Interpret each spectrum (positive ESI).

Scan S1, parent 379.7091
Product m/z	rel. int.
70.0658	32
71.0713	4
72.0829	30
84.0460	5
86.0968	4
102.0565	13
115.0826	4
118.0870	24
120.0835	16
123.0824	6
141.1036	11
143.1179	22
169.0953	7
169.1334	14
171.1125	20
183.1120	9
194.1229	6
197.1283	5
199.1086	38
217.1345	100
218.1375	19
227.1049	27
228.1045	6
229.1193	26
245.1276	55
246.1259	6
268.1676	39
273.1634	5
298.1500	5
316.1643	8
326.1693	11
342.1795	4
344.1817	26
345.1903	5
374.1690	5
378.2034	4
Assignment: Fragments with one fitting formula: 123.0824 C8H11O+, 118.0870 C5H12NO2+, 102.0565 C4H8NO2+, 84.0460 C4H6NO+, 70.0658 C4H8N+. Elutes at 191 s.

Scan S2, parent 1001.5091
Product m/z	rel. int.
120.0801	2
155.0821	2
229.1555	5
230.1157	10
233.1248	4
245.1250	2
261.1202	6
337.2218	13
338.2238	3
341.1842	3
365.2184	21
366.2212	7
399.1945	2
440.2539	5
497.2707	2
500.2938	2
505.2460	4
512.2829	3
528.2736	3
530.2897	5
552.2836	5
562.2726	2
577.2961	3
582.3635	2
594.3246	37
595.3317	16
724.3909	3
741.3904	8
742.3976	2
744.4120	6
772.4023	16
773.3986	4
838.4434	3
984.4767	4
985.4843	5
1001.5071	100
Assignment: [M+H]+ of C50H68N10O12; a weak lead is CCC(C)C(NC(=O)C1CCCN1C(=O)CNC(=O)C1CCCN1C(=O)C(Cc1ccccc1)NC(=O)C1CCCN1C(=O)C(N)Cc1ccc(O)cc1)C(=O)N1CCCC1C(=O)NC(CC(N)=O)C(=O)O or something close to it. Class: Carboxylic acids and derivatives. Elutes at 192 s.
Chance of each structure for C50H68N10O12 [M+H]+: CCC(C)C(NC(=O)C1CCCN1C(=O)CNC(=O)C1CCCN1C(=O)C(Cc1ccccc1)NC(=O)C1CCCN1C(=O)C(N)Cc1ccc(O)cc1)C(=O)N1CCCC1C(=O)NC(CC(N)=O)C(=O)O, p=0.38 | none of these, p=0.62
Fragment ions: 155.0821 C7H11N2O2+ | 229.1555 C11H21N2O3+ | 985.4843 C49H65N10O12+ | 1001.5071 C50H69N10O12+ (precursor)

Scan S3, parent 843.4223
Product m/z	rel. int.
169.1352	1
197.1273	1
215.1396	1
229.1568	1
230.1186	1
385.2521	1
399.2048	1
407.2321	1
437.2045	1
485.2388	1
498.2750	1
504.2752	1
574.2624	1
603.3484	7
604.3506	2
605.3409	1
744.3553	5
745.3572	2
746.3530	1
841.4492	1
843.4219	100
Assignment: C38H60N8NaO12+; most likely C38H60N8O12 as [M+Na]+. No structure assigned. This ion alone may not settle the call. Elutes at 194 s.
Fragment ions: 169.1352 C9H17N2O+ | 230.1186 C14H16NO2+ | 843.4219 C38H60N8NaO12+ (precursor)

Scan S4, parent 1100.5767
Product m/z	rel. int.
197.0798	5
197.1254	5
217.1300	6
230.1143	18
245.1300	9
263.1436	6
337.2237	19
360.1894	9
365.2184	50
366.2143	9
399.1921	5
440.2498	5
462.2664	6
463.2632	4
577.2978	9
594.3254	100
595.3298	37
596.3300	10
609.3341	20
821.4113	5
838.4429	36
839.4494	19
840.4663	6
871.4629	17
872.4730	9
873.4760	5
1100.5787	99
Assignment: The ion is C55H78N11O13+. Class: Carboxylic acids and derivatives. Elutes at 197 s.
Fragment ions: 197.0798 C6H9N6O2+ | 217.1300 C8H17N4O3+ | 245.1300 C14H17N2O2+ | 263.1436 C19H19O+ | 1100.5787 C55H78N11O13+ (precursor)

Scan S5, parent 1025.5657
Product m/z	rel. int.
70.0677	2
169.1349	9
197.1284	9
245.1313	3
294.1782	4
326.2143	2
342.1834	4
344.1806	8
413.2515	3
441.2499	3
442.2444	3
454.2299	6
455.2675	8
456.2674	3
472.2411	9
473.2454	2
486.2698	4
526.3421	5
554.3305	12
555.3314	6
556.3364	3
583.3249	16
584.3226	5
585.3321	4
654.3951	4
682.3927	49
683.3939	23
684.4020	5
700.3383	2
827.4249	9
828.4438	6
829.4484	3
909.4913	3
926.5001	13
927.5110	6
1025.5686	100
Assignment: Tentative composition C50H77N10O13+. Elutes at 198 s.
Fragment ions: 169.1349 C9H17N2O+ | 342.1834 C19H24N3O3+ | 1025.5686 C50H77N10O13+ (precursor)

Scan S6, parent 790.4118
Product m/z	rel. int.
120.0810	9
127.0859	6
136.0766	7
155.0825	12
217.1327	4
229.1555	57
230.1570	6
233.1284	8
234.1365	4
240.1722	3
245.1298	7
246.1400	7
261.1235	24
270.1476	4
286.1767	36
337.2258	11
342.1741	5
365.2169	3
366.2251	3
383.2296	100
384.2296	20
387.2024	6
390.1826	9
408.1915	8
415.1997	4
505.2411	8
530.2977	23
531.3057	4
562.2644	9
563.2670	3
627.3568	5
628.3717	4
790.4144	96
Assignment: Likely CCC(C)C(NC(=O)C1CCCN1C(=O)CNC(=O)C1CCCN1C(=O)C(Cc1ccccc1)NC(=O)C1CCCN1C(=O)C(N)Cc1ccc(O)cc1)C(=O)O or a close isomer (C41H55N7O9, [M+H]+). Elutes at 200 s.
Chance of each structure for C41H55N7O9 [M+H]+: CCC(C)C(NC(=O)C1CCCN1C(=O)CNC(=O)C1CCCN1C(=O)C(Cc1ccccc1)NC(=O)C1CCCN1C(=O)C(N)Cc1ccc(O)cc1)C(=O)O, p=0.71 | none of these, p=0.29
Fragment ions: 120.0810 C8H10N+ | 136.0766 C8H10NO+ | 155.0825 C7H11N2O2+ | 229.1555 C11H21N2O3+ | 245.1298 C14H17N2O2+ | 562.2644 C25H36N7O8+ | 790.4144 C41H56N7O9+ (precursor)

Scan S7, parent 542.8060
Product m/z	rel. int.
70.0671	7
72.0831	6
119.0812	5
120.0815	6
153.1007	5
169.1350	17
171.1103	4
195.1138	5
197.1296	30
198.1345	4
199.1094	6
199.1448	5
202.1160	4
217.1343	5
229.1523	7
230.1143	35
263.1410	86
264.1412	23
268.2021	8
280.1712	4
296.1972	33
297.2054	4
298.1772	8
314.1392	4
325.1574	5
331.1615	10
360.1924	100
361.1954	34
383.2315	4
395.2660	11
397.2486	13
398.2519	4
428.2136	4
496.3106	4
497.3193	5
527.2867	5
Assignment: Fragments with one fitting formula: 120.0815 C8H10N+, 119.0812 C4H11N2O2+. Elutes at 200 s.

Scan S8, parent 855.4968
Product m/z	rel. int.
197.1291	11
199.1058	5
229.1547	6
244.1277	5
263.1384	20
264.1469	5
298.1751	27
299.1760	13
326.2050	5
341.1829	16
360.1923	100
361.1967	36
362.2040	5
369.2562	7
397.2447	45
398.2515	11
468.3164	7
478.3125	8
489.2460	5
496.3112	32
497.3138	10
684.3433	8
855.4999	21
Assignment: [M+H]+ of C43H66N8O10; a weak lead is CC(C)C(NC(=O)C(NC(=O)C1CCCN1C(=O)C(N)C(C)O)C(C)C)C(=O)NC(C(=O)N1CCCC1C(=O)N1CCCC1C(=O)NC(Cc1ccccc1)C(=O)O)C(C)C or something close to it. Class: Polypeptides. Elutes at 202 s.
Chance of each structure for C43H66N8O10 [M+H]+: CC(C)C(NC(=O)C(NC(=O)C1CCCN1C(=O)C(N)C(C)O)C(C)C)C(=O)NC(C(=O)N1CCCC1C(=O)N1CCCC1C(=O)NC(Cc1ccccc1)C(=O)O)C(C)C, p=0.56 | none of these, p=0.44
Fragment ions: 197.1291 C10H17N2O2+ | 244.1277 C5H18N5O6+ | 298.1751 C9H24N5O6+ | 326.2050 C11H28N5O6+ | 855.4999 C43H67N8O10+ (precursor)

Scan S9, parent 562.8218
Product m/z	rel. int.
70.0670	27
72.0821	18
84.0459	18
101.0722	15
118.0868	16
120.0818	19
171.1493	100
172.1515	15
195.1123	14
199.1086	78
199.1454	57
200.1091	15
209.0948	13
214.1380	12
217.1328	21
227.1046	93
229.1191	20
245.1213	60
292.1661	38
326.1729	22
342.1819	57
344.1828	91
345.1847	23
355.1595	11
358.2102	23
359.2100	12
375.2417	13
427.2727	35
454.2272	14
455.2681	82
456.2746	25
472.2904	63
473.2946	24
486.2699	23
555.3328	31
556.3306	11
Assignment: Fragments with one fitting formula: 120.0818 C8H10N+, 118.0868 C5H12NO2+, 101.0722 C4H9N2O+, 84.0459 C4H6NO+, 72.0821 C4H10N+. Elutes at 205 s.

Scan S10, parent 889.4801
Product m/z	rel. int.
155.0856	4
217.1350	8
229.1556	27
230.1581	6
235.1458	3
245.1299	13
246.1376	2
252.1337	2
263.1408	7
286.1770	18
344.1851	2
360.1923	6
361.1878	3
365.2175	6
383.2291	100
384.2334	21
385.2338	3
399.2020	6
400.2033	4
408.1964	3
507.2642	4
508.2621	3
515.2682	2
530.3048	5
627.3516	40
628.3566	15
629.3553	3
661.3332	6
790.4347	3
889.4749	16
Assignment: [M+H]+ of C46H64N8O10; a weak lead is CCC(C)C(NC(=O)C1CCCN1C(=O)CNC(=O)C1CCCN1C(=O)C(Cc1ccccc1)NC(=O)C1CCCN1C(=O)C(Cc1ccc(O)cc1)NC(=O)C(N)C(C)C)C(=O)O or something close to it. Class: Carboxylic acids and derivatives. Elutes at 205 s.
Chance of each structure for C46H64N8O10 [M+H]+: CCC(C)C(NC(=O)C1CCCN1C(=O)CNC(=O)C1CCCN1C(=O)C(Cc1ccccc1)NC(=O)C1CCCN1C(=O)C(Cc1ccc(O)cc1)NC(=O)C(N)C(C)C)C(=O)O, p=0.38 | none of these, p=0.62
Fragment ions: 217.1350 C13H17N2O+ | 229.1556 C11H21N2O3+ | 245.1299 C14H17N2O2+ | 263.1408 C14H19N2O3+

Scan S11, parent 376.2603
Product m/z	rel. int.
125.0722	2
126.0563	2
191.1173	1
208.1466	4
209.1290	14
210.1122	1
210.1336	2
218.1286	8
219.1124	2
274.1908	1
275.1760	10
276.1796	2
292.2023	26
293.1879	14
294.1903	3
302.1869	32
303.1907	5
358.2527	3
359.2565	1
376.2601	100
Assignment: Likely CC(C)(C)C(=O)Nc1cc(NC(=O)C(C)(C)C)cc(NC(=O)C(C)(C)C)c1 (C21H33N3O3, [M+H]+). Class: Benzene and substituted derivatives. Elutes at 270 s.
Chance of each structure for C21H33N3O3 [M+H]+: CC(C)(C)C(=O)Nc1cc(NC(=O)C(C)(C)C)cc(NC(=O)C(C)(C)C)c1, p=0.71 | none of these, p=0.29
Fragment ions: 125.0722 C6H9N2O+ | 126.0563 C6H8NO2+ | 208.1466 C11H18N3O+ | 209.1290 C11H17N2O2+ | 218.1286 C12H16N3O+ | 219.1124 C12H15N2O2+ | 274.1908 C16H24N3O+ | 275.1760 C16H23N2O2+ from *c1cc(NC(=O)C(C)(C)C)cc(NC(=O)C(C)(C)C)c1 | 292.2023 C16H26N3O2+ from *Nc1cc(NC(=O)C(C)(C)C)cc(NC(=O)C(C)(C)C)c1 | 293.1879 C16H25N2O3+ | 302.1869 C17H24N3O2+ | 358.2527 C21H32N3O2+ | 376.2601 C21H34N3O3+ (precursor)

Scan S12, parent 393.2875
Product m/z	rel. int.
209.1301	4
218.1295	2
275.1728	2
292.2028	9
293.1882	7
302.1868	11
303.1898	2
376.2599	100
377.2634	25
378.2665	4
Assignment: Tentatively CC(C)(C)C(=O)Nc1cc(NC(=O)C(C)(C)C)cc(NC(=O)C(C)(C)C)c1 (C21H33N3O3, [M+NH4]+). Class: Benzene and substituted derivatives. Elutes at 270 s.
Chance of each structure for C21H33N3O3 [M+NH4]+: CC(C)(C)C(=O)Nc1cc(NC(=O)C(C)(C)C)cc(NC(=O)C(C)(C)C)c1, p=0.67 | N-[3,5-bis(2-methylbutanoylamino)phenyl]-2-methylbutanamide, CCC(C)C(=O)Nc1cc(NC(=O)C(C)CC)cc(NC(=O)C(C)CC)c1, p=0.05 | none of these, p=0.28
Fragment ions: 209.1301 C11H17N2O2+ | 292.2028 C16H26N3O2+ | 293.1882 C16H25N2O3+ | 376.2599 C21H34N3O3+

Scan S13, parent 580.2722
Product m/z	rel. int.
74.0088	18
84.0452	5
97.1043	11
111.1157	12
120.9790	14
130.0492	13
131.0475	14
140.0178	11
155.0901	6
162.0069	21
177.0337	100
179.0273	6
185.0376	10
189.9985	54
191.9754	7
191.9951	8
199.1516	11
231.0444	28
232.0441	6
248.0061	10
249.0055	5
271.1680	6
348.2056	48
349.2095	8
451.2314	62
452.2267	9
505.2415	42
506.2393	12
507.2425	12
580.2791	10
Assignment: C25H46N3O8S2+; most likely C25H45N3O8S2 as [M+H]+. No structure assigned. Class: Carboxylic acids and derivatives. Elutes at 288 s.
Fragment ions: 84.0452 C4H6NO+ | 120.9790 C3H5OS2+ | 140.0178 C6H6NOS+ | 155.0901 C9H15S+ | 179.0273 C8H7N2OS+ | 185.0376 C7H9N2O2S+ | 189.9985 C5H4NO7+ | 199.1516 C12H23S+ | 248.0061 C8H10NO4S2+ | 271.1680 C13H23N2O4+ | 451.2314 C20H39N2O5S2+ | 505.2415 C23H41N2O6S2+ | 506.2393 C22H40N3O6S2+ | 580.2791 C25H46N3O8S2+ (precursor)

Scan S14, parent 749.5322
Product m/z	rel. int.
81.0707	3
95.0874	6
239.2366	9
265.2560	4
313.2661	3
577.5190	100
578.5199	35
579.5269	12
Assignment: Tentative composition C40H78O10P+. Elutes at 347 s.
Fragment ions: 239.2366 C16H31O+

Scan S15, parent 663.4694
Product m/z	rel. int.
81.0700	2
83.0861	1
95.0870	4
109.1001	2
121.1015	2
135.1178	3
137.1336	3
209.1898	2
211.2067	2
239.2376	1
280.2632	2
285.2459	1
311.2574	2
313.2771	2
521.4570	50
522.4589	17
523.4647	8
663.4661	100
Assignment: Tentative composition C33H68NaO11+. This ion alone may not settle the call. Elutes at 348 s.
Fragment ions: 95.0870 C7H11+ | 135.1178 C10H15+ | 137.1336 C10H17+ | 211.2067 C14H27O+ | 521.4570 C31H62NaO4+ | 663.4661 C33H68NaO11+ (precursor)

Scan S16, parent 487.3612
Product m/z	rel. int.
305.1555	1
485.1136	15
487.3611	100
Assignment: The ion is C25H52NaO7+. This ion alone may not settle the call. Elutes at 354 s.

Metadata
Organism or sample type: Escherichia coli
Acquired on: impact HD
Extract: methanol-water (4:1)
Data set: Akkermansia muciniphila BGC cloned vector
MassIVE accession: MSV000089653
